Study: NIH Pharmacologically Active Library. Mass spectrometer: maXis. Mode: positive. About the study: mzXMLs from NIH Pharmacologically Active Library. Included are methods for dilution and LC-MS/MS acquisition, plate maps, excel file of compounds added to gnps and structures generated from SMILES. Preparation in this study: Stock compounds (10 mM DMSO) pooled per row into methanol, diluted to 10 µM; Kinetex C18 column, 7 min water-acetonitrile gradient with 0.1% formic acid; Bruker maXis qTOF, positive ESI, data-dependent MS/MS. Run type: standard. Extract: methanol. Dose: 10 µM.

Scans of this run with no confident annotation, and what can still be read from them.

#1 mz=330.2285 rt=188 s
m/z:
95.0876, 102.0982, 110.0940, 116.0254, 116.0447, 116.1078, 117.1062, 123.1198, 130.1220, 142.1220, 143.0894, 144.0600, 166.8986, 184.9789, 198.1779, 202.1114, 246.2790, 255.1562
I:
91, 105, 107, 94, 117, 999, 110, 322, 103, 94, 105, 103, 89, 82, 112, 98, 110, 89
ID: Ion C17H32NO5+, likely [M+H]+ of C17H31NO5; structure open. A better scan would help confirm this. Confidence 0.82.

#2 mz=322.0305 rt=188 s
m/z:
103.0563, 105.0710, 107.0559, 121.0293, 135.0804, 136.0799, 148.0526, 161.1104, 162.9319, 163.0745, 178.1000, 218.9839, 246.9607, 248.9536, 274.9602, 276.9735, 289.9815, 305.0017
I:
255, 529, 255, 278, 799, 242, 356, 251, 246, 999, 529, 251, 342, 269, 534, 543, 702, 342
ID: Mass differences fit NH3 to 305.0017, C2H7N to 276.9735. Composition C12H13BrN5O+; not identified further. A better scan would help confirm this. Much of the strong signal is not assigned to this ion.

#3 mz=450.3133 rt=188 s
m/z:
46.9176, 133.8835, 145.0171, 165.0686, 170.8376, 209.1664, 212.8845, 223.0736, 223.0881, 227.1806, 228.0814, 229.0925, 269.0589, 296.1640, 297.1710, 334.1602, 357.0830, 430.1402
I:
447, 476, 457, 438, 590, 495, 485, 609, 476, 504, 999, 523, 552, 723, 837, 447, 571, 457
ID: Tentative composition C28H40N3O2+. A better scan would help confirm this. Much of the strong signal is not assigned to this ion.

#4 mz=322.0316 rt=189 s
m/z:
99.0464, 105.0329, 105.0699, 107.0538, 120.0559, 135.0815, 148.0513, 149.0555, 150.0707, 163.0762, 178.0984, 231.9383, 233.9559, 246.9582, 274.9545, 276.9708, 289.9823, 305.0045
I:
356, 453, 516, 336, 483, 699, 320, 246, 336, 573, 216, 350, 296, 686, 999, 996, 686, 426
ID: Mass differences fit NH3 to 305.0045, C2H7N to 276.9708. Tentative composition C12H13BrN5O+. A better scan would help confirm this. Confidence 0.86.

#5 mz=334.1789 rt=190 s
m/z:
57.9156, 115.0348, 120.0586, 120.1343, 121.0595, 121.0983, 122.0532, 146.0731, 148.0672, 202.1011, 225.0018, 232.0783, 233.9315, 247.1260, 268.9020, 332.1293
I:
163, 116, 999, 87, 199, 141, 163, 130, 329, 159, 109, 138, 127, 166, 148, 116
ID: Composition C20H25NNaO2+; not identified further. Another ion of the same compound would help confirm this. Much of the strong signal is not assigned to this ion.

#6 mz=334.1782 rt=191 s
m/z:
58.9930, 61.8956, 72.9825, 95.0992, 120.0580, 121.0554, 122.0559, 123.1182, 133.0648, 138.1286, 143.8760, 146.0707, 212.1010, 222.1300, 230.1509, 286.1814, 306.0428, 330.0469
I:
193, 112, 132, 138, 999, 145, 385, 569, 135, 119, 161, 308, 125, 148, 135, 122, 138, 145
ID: [M+Na]+ of C20H25NO2; best candidate, uncertain: Adiphenine, CCN(CC)CCOC(=O)C(c1ccccc1)c1ccccc1. Class: Benzene and substituted derivatives. Another ion of the same compound would help confirm this. Confidence 0.52.

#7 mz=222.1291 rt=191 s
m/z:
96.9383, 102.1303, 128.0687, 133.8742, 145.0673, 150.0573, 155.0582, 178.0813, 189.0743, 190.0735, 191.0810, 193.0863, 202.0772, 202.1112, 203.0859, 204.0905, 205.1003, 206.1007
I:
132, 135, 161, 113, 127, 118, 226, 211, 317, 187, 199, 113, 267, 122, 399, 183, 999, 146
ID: Mass differences fit NH3 to 205.1003. Composition C16H16N+; not identified further. A better scan would help confirm this. Much of the strong signal is not assigned to this ion.

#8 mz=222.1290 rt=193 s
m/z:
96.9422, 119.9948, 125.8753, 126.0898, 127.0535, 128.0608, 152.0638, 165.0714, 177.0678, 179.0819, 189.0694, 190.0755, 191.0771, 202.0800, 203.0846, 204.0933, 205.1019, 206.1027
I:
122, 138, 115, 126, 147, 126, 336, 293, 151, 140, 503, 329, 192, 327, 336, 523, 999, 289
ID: Mass differences fit NH3 to 205.1019. Composition C16H16N+; not identified further. A better scan would help confirm this. Much of the strong signal is not assigned to this ion.

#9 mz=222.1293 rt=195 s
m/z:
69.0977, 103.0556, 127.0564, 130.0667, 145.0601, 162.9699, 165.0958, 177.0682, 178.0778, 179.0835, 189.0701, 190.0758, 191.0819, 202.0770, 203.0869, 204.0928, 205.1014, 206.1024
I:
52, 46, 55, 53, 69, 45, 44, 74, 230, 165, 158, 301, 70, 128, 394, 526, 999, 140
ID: Mass differences fit NH3 to 205.1014. Composition C16H16N+; not identified further. A better scan would help confirm this. Confidence 0.95.

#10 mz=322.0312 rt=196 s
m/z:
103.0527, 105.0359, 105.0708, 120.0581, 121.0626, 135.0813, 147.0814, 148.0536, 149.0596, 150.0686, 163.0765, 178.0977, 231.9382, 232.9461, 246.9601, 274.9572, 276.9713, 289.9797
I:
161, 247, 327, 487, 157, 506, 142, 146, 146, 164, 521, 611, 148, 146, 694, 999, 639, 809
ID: Mass differences fit C2H7N to 276.9713. Fragments: 276.9713 C10H6BrN4O+, 246.9601 C9H4BrN4+. Composition C12H13BrN5O+; not identified further. Confidence 1.00.

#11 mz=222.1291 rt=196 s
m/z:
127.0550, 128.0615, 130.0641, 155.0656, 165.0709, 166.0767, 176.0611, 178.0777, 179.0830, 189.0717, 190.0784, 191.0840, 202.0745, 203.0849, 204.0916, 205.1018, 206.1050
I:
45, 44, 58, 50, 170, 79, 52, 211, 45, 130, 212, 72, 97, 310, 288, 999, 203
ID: Mass differences fit NH3 to 205.1018. Composition C16H16N+; not identified further. A better scan would help confirm this. Confidence 0.94.

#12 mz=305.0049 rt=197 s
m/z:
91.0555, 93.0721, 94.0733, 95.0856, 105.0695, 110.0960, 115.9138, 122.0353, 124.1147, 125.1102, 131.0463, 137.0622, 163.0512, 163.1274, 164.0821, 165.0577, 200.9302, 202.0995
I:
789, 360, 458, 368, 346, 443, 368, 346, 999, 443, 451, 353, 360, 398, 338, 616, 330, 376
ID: Composition C12H10BrN4O+; not identified further. Another ion of the same compound would help confirm this. Much of the strong signal is not assigned to this ion.

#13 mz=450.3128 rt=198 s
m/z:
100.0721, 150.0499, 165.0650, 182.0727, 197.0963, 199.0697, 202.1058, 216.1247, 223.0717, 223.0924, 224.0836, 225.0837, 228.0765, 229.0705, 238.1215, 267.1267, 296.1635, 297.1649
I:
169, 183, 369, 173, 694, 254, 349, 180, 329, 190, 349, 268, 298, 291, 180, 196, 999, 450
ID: Fragments: 296.1635 C19H22NO2+, 224.0836 C13H10N3O+, 197.0963 C14H13O+, 165.0650 C8H9N2O2+. [M+H]+ of C28H39N3O2; best candidate, uncertain: Snc 80, C=CCN1CC(C)N(C(c2ccc(C(=O)N(CC)CC)cc2)c2cccc(OC)c2)CC1C. Class: Benzene and substituted derivatives. Confidence 0.58.
Ranked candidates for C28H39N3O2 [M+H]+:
  58% Snc 80, C=CCN1CC(C)N(C(c2ccc(C(=O)N(CC)CC)cc2)c2cccc(OC)c2)CC1C
  4% C=CCN1CC(C)N(C(c2cccc(OC)c2)c2cccc(C(=O)N(CC)CC)c2)CC1C
  38% not listed

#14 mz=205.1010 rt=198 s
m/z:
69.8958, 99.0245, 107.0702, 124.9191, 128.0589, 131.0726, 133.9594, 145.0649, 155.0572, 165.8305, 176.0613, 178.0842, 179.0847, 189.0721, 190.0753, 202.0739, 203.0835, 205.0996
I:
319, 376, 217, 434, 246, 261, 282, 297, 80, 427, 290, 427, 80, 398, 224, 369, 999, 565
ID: Tentative composition C16H13+. Much of the strong signal is not assigned to this ion.

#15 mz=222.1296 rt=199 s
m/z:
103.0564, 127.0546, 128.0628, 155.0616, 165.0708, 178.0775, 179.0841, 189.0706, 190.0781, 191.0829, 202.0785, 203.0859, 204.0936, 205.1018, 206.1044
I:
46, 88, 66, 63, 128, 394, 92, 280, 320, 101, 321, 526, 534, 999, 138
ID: Mass differences fit NH3 to 205.1018. Tentative composition C16H16N+. A better scan would help confirm this. Confidence 0.76.

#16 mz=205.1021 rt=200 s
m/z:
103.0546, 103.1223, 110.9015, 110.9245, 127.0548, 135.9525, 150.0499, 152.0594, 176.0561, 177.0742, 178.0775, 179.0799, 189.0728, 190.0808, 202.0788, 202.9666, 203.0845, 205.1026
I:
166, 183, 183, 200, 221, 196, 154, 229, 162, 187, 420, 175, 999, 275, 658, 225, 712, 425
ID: Mass differences fit C6H6 to 127.0548. Tentative composition C16H13+. A better scan would help confirm this. Much of the strong signal is not assigned to this ion.

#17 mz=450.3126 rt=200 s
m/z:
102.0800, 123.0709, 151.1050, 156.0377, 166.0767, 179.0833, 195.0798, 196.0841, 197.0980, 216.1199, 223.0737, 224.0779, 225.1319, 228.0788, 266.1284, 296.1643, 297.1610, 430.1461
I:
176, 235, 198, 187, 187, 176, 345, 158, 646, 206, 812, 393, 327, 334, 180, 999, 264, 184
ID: Main product ions: 297.1610 C18H21N2O2+, 296.1643 C19H22NO2+, 223.0737 C15H11O2+, 195.0798 C14H11O+. [M+H]+ of C28H39N3O2; best candidate, uncertain: Snc 80, C=CCN1CC(C)N(C(c2ccc(C(=O)N(CC)CC)cc2)c2cccc(OC)c2)CC1C. Class: Benzene and substituted derivatives. Confidence 0.58.
Ranked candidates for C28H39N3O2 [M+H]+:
  58% Snc 80, C=CCN1CC(C)N(C(c2ccc(C(=O)N(CC)CC)cc2)c2cccc(OC)c2)CC1C
  5% C=CCN1CC(C)N(C(c2ccc(C(=O)N(CC)CC)cc2)c2cccc(CO)c2)CC1C
  37% not listed

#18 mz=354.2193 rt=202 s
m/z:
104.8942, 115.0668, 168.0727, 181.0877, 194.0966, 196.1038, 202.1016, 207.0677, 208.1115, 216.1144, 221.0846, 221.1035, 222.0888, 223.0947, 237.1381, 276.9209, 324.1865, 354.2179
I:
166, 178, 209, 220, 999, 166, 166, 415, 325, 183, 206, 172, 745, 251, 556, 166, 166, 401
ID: Peaks explained: 237.1381 C16H17N2+, 222.0888 C15H12NO+, 208.1115 C15H14N+, 194.0966 C14H12N+. [M+H]+ of C21H27N3O2; best candidate, uncertain: methysergide, CCC(CO)NC(=O)C1C=C2c3cccc4c3c(cn4C)CC2N(C)C1. Class: Ergoline and derivatives. Confidence 0.58.
Ranked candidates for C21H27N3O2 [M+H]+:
  58% methysergide, CCC(CO)NC(=O)C1C=C2c3cccc4c3c(cn4C)CC2N(C)C1
  11% CN1CC(C(=O)NCCCCO)C=C2c3cccc4c3c(cn4C)CC21
  11% CCC(CO)NC(=O)C1C=C2c3cccc4[nH]c(C)c(c34)CC2N(C)C1
  20% not listed

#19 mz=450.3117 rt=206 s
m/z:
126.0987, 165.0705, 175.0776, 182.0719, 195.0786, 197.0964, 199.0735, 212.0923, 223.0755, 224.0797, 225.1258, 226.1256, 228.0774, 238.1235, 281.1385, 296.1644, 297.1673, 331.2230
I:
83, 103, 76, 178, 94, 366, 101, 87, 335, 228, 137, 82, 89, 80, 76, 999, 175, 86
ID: Assigned ions: 296.1644 C19H22NO2+, 225.1258 C16H17O+, 224.0797 C13H10N3O+, 223.0755 C15H11O2+, 197.0964 C14H13O+, 182.0719 C11H8N3+. [M+H]+ of C28H39N3O2; best candidate, uncertain: Snc 80, C=CCN1CC(C)N(C(c2ccc(C(=O)N(CC)CC)cc2)c2cccc(OC)c2)CC1C. Class: Benzene and substituted derivatives. Confidence 0.58.
Ranked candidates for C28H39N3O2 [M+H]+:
  58% Snc 80, C=CCN1CC(C)N(C(c2ccc(C(=O)N(CC)CC)cc2)c2cccc(OC)c2)CC1C
  4% C=CCN1CC(C)N(C(c2ccc(C(=O)N(CC)CC)cc2)c2cccc(CO)c2)CC1C
  3% C=CCN1CC(C)N(C(c2cccc(OC)c2)c2cccc(C(=O)N(CC)CC)c2)CC1C
  35% not listed

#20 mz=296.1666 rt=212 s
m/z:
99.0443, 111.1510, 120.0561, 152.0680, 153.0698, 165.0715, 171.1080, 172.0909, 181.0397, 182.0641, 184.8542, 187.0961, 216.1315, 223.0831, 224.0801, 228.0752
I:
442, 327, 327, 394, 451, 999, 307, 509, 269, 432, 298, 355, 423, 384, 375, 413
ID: Composition C19H22NO2+; not identified further. May be an in-source fragment. Much of the strong signal is not assigned to this ion.

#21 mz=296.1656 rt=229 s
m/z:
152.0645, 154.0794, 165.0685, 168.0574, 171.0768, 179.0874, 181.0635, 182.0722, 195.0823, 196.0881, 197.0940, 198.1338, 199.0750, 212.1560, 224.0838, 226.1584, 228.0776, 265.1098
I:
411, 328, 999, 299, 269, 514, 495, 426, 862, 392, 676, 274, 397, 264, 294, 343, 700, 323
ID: Fragment formulas: 197.0940 C14H13O+, 181.0635 C13H9O+, 165.0685 C13H9+. Tentative composition C19H22NO2+.

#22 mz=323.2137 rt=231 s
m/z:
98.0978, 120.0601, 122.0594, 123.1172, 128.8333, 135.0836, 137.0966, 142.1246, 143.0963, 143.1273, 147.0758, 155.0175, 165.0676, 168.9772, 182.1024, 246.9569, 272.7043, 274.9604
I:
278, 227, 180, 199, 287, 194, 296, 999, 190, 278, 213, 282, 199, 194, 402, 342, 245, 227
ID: Tentative composition C21H27N2O+. A better scan would help confirm this. Much of the strong signal is not assigned to this ion.

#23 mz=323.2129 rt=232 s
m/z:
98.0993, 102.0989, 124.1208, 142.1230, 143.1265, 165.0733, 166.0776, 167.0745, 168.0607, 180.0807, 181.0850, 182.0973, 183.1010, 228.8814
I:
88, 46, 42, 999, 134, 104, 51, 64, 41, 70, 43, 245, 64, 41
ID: Assigned ions: 182.0973 C13H12N+, 180.0807 C13H10N+, 142.1230 C8H16NO+. [M+H]+ of C21H26N2O, probably CN1C2CCC1CC(OC(c1ccccc1)c1ccccc1N)C2. Confidence 0.72.
Ranked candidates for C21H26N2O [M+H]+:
  72% CN1C2CCC1CC(OC(c1ccccc1)c1ccccc1N)C2
  28% not listed

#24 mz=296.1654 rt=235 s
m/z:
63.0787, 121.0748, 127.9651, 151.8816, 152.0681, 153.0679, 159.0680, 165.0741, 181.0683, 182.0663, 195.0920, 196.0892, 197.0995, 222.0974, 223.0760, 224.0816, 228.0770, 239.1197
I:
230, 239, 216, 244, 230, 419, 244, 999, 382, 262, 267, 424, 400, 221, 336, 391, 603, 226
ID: Tentative composition C19H22NO2+. A better scan would help confirm this. Much of the strong signal is not assigned to this ion.

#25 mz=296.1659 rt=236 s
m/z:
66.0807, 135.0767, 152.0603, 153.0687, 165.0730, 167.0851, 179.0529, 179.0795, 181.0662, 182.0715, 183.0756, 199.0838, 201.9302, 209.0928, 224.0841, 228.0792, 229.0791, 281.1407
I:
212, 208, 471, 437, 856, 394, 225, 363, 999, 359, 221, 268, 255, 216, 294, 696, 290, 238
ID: Fragments: 181.0662 C13H9O+, 167.0851 C13H11+, 153.0687 C12H9+. Tentative composition C19H22NO2+. May be an in-source fragment. Much of the strong signal is not assigned to this ion.
